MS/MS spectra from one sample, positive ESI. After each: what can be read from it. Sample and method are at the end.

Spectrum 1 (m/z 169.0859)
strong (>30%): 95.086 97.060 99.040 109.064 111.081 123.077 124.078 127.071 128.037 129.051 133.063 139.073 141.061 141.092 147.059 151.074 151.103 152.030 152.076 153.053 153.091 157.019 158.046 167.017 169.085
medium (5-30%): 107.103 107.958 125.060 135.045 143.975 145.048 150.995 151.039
Ion formula C9H13O3+; adduct and structure open. Some main peaks are unassigned, so the spectrum may be mixed. It comes off at 62 s.

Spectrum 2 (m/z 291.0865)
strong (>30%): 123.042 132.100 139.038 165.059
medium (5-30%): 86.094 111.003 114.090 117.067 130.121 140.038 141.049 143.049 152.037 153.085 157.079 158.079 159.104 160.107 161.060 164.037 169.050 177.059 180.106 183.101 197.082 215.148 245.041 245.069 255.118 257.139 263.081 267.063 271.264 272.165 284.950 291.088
Likely formula C15H14O6 ([M+H]+, ion C15H15O6+). Some main peaks are unassigned, so the spectrum may be mixed. It comes off at 67 s.

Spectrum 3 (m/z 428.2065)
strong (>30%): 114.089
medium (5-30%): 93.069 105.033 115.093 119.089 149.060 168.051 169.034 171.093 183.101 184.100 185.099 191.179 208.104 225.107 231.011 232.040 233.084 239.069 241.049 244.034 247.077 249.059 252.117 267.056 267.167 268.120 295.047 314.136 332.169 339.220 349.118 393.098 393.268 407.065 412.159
Tentative composition C24H30NO6+. This scan alone may not settle the call. It comes off at 69 s.

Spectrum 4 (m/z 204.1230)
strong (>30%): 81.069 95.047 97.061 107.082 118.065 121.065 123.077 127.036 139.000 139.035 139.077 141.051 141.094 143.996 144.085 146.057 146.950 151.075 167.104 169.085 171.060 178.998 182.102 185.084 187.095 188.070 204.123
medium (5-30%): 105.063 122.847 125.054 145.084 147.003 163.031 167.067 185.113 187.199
Ion formula C9H18NO4+; adduct and structure open. Some main peaks are unassigned, so the spectrum may be mixed. It comes off at 69 s.

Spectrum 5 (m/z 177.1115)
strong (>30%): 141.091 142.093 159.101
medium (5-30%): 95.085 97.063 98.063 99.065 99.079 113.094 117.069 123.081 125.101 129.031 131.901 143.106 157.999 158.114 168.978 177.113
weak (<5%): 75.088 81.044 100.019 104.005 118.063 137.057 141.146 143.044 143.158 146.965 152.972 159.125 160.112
Likely formula C8H16O4 ([M+H]+, ion C8H17O4+). This scan alone may not settle the call. It comes off at 71 s.
Assigned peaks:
- 177.113 C8H17O4+ precursor
- 159.101 C8H15O3+ (H2O lost)
- 141.091 C8H13O2+ (2 H2O lost)
- 123.081 C8H11O+ (3 H2O lost)
- 99.079 C6H11O+ (C2H6O3 lost)
- 95.085 C7H11+ (CH6O4 lost)

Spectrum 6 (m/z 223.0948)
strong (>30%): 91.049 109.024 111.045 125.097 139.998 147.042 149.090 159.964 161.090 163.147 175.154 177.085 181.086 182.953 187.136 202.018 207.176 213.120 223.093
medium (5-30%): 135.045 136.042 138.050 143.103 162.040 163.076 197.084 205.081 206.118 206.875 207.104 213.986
Tentative composition C10H16NaO4+. This ion alone may not settle the call. Some main peaks are unassigned, so the spectrum may be mixed. It comes off at 73 s.

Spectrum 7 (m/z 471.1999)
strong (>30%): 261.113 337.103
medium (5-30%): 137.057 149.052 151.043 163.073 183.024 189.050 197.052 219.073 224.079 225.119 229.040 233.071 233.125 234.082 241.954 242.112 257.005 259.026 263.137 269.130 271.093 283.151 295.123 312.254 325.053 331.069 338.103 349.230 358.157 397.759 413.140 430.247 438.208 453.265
Tentative composition C24H32NaO8+. This scan alone may not settle the call. Some main peaks are unassigned, so the spectrum may be mixed. It comes off at 73 s.

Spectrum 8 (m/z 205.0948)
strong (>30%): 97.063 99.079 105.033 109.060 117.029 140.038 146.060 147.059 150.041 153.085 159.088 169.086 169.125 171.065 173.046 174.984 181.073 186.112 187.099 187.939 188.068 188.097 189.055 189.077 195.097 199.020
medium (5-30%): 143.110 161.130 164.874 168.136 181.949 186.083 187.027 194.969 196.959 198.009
Precursor loses NH3 to 188.068, CH2O2 to 159.088. It comes off at 74 s.

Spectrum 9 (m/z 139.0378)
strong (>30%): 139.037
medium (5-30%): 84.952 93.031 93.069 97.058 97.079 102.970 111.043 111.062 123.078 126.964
Precursor loses CO to 111.043, CH2O2 to 93.031. It comes off at 74 s.

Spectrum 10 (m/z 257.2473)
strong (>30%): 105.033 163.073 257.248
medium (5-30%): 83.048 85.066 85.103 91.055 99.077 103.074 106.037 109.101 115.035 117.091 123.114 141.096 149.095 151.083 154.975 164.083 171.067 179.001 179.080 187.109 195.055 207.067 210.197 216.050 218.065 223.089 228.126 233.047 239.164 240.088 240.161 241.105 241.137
Tentative composition C16H33O2+. Some main peaks are unassigned, so the spectrum may be mixed. It comes off at 75 s.

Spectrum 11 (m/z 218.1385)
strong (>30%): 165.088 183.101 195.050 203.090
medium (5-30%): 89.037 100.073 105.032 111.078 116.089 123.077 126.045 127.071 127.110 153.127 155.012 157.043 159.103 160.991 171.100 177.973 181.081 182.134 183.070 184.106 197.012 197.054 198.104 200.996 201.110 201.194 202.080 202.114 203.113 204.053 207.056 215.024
Ion formula C10H20NO4+; adduct and structure open. Some main peaks are unassigned, so the spectrum may be mixed. It comes off at 77 s.

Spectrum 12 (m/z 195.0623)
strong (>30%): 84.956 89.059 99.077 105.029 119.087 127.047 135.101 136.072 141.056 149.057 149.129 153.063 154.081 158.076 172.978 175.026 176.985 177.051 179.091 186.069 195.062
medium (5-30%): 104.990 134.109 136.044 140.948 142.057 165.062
Tentative composition C8H12NaO4+. This ion alone may not settle the call. Some main peaks are unassigned, so the spectrum may be mixed. It comes off at 79 s.

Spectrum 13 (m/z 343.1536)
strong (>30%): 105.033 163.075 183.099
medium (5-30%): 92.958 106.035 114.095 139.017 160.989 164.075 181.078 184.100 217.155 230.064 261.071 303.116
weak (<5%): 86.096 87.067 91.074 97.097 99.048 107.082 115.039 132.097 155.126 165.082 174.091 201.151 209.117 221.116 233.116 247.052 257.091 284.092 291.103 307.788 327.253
[M+H]+ of C20H22O5; a weak lead is Di(propylene glycol) dibenzoate, CC(COCC(C)OC(=O)c1ccccc1)OC(=O)c1ccccc1 or something close to it. It comes off at 84 s.
Structure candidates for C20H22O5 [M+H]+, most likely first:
- Di(propylene glycol) dibenzoate, CC(COCC(C)OC(=O)c1ccccc1)OC(=O)c1ccccc1: 0.30
- 2-(2-benzoyloxypropoxy)propyl benzoate, CC(COC(=O)c1ccccc1)OCC(C)OC(=O)c1ccccc1: 0.20
- 3-(3-benzoyloxypropoxy)propyl benzoate, O=C(OCCCOCCCOC(=O)c1ccccc1)c1ccccc1: 0.10
- 3-(2-benzoyloxypropoxy)propyl benzoate, CC(COCCCOC(=O)c1ccccc1)OC(=O)c1ccccc1: 0.04
- something else: 0.36
Assigned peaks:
- 233.116 C14H17O3+ (C6H6O2 lost)
- 221.116 C13H17O3+ (C7H6O2 lost)
- 209.117 C12H17O3+ (C8H6O2 lost)
- 163.075 C10H11O2+ (C10H12O3 lost)
- 105.033 C7H5O+

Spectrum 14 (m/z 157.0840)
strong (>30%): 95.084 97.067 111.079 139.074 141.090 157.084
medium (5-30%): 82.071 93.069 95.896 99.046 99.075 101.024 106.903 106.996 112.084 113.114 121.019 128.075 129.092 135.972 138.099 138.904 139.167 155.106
Tentative composition C6H14NaO3+. This scan alone may not settle the call. It comes off at 85 s.

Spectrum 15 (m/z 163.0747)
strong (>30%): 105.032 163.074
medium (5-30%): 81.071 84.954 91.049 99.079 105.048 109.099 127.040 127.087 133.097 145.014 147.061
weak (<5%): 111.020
Tentative composition C10H11O2+. This scan alone may not settle the call. It comes off at 85 s.

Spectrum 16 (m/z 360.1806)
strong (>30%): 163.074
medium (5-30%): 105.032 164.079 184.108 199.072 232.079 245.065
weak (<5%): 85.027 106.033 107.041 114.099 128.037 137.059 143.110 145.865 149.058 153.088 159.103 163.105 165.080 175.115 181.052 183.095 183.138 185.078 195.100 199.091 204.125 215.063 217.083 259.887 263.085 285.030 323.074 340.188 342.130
Tentative composition C20H26NO5+. It comes off at 86 s.
Assigned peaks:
- 163.074 C10H11O2+ (C10H15NO3 lost)
- 85.027 C4H5O2+

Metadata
Organism: Homo sapiens
MS platform: maXis
Preparation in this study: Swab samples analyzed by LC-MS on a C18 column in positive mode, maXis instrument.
Material: skin swab, nose
Method: C18 column, positive mode, maXis
Study: Surferbiome London
MassIVE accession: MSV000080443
